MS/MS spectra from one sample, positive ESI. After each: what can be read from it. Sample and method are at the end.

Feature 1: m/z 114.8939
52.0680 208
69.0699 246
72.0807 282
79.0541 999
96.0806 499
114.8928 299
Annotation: Not annotated. RT = 3.2 min

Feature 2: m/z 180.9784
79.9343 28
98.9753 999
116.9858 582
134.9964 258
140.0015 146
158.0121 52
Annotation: Likely inorganic or metal-containing ion. RT = 3.2 min

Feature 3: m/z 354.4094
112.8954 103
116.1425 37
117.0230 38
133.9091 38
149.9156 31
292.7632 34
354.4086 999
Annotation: Ion formula probably C24H52N+. RT = 3.3 min

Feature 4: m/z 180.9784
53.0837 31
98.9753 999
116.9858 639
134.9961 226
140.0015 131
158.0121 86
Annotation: Likely inorganic or metal-containing ion. RT = 3.3 min

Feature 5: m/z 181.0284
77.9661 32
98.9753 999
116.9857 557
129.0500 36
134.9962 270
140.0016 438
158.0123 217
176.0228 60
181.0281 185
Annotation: Likely calcium adduct ion: CaC6H9N2O2+. RT = 3.3 min

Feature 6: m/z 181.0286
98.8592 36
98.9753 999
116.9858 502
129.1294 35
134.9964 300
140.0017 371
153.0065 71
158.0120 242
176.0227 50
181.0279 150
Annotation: Likely calcium adduct ion: CaC6H9N2O2+. RT = 3.4 min

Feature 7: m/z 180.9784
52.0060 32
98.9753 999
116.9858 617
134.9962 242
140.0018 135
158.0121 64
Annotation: Likely inorganic or metal-containing ion. RT = 3.5 min

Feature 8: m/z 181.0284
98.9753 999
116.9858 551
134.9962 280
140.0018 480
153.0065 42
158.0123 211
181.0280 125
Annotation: Likely calcium adduct ion: CaC6H9N2O2+. RT = 3.5 min

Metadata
MS platform: Thermo Fusion
Run type: standard
Method: positive ion mode
Material: metabolite standards
Study: THSTI Mass Spectral Library for Metabolomics
Keywords: metabolomics, standards
